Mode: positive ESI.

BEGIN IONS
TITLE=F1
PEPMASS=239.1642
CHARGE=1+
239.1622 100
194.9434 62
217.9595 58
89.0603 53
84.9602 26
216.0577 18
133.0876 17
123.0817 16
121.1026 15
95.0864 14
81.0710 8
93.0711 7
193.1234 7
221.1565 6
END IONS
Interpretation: Neutral losses: C2H6O to 193.1234. Fragments with one fitting formula: 95.0864 C7H11+, 89.0603 C4H9O2+. It comes off at 2.9 min.

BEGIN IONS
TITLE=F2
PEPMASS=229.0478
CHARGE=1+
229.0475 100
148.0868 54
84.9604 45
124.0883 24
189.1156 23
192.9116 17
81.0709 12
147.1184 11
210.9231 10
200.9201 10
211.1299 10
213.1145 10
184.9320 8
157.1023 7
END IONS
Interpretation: Fragments with one fitting formula: 148.0868 C8H10N3+. It comes off at 3.0 min.

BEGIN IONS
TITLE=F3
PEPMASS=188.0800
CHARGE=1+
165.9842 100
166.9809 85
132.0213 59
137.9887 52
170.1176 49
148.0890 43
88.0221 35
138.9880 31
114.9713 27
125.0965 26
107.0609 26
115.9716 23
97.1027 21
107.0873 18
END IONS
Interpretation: Fragments with one fitting formula: 125.0965 C8H13O+, 107.0609 C6H7N2+. It comes off at 2.1 min.

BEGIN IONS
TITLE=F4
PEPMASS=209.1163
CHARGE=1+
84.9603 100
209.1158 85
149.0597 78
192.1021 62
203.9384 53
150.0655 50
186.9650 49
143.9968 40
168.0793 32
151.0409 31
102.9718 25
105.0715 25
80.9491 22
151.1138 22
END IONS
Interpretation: Unknown. It comes off at 3.2 min.

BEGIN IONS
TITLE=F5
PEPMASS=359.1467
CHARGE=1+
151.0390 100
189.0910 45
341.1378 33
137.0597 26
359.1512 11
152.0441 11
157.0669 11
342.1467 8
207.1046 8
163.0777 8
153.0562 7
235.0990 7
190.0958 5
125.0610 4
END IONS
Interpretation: Tentative composition C18H24NaO6+. Another ion of the same compound would help confirm this. Confidence 0.81. It comes off at 3.1 min.
Peak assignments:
- m/z 359.1512 C18H24NaO6+ (precursor)
- m/z 341.1378 C18H22NaO5+
- m/z 189.0910 C12H13O2+
- m/z 151.0390 C8H7O3+
- m/z 137.0597 C8H9O2+

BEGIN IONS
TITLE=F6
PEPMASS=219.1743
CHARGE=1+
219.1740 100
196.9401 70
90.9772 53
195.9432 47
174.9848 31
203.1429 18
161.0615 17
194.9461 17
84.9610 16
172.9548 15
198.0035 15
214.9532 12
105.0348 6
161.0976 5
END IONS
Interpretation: Tentative composition C15H23O+. This spectrum alone may not be enough to confirm it. Much of the strong signal is not assigned to this ion. It comes off at 1.5 min.

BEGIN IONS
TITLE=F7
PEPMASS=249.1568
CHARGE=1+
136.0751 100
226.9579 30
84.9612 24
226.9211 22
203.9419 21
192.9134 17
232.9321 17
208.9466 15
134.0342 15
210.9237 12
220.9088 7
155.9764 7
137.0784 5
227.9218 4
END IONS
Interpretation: Composition C12H22N2NaO2+; not identified further. Much of the strong signal is not assigned to this ion. It comes off at 1.1 min.

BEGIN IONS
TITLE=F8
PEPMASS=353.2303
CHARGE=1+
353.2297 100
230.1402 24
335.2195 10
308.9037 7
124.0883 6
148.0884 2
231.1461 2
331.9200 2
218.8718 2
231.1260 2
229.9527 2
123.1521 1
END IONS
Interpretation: Tentative composition C18H34NaO5+. It comes off at 2.8 min.

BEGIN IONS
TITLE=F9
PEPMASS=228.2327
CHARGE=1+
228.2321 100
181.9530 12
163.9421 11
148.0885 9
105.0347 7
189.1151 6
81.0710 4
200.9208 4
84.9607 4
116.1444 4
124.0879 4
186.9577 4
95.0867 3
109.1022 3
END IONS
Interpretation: Tentative composition C14H30NO+. This spectrum alone may not be enough to confirm it. It comes off at 3.1 min.

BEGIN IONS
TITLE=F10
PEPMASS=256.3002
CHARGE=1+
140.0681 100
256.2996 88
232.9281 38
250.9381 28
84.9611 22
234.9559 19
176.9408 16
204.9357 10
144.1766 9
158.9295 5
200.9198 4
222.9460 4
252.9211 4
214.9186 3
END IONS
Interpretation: Tentative composition C17H38N+. This spectrum alone may not be enough to confirm it. Much of the strong signal is not assigned to this ion. It comes off at 2.7 min.

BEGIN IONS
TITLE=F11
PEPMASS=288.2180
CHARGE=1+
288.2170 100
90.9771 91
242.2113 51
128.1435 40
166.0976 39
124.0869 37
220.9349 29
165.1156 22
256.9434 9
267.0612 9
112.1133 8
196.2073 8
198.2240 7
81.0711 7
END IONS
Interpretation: Fragments with one fitting formula: 128.1435 C8H18N+, 124.0869 C6H10N3+. It comes off at 3.0 min.

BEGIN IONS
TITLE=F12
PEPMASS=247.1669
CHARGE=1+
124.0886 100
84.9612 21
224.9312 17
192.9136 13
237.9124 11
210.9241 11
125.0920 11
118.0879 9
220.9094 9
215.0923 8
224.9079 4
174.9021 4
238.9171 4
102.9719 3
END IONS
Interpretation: Tentative composition C12H19N6+. Much of the strong signal is not assigned to this ion. It comes off at 0.6 min.

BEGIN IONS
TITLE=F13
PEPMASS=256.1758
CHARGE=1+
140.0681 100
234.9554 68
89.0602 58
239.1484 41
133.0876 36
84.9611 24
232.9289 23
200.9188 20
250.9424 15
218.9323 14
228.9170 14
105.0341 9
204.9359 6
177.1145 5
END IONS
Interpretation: Tentative composition C10H26NO6+. Another ion of the same compound would help confirm this. Much of the strong signal is not assigned to this ion. It comes off at 1.0 min.

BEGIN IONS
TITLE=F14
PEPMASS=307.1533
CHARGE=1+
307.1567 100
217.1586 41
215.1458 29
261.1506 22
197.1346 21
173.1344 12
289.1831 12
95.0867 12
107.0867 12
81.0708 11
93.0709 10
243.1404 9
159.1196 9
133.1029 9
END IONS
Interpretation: Fragments with one fitting formula: 81.0708 C6H9+. It comes off at 3.3 min.

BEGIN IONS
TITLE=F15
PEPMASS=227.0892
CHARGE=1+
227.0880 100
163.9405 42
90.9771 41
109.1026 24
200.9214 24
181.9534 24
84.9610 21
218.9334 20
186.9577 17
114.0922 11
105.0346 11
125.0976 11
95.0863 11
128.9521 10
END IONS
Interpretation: Fragments with one fitting formula: 95.0863 C7H11+. It comes off at 2.6 min.

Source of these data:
Study organism: Homo sapiens
Acquired on: Q Exactive
Study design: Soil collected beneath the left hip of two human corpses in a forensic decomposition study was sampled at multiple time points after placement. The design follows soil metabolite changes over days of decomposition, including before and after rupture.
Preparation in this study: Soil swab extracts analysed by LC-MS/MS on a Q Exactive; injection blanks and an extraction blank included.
Time: 8 days since placement
Health: post rupture
Treatment: corpse decomposition
Setting: pine forest
Material: soil beneath corpse left hip
Data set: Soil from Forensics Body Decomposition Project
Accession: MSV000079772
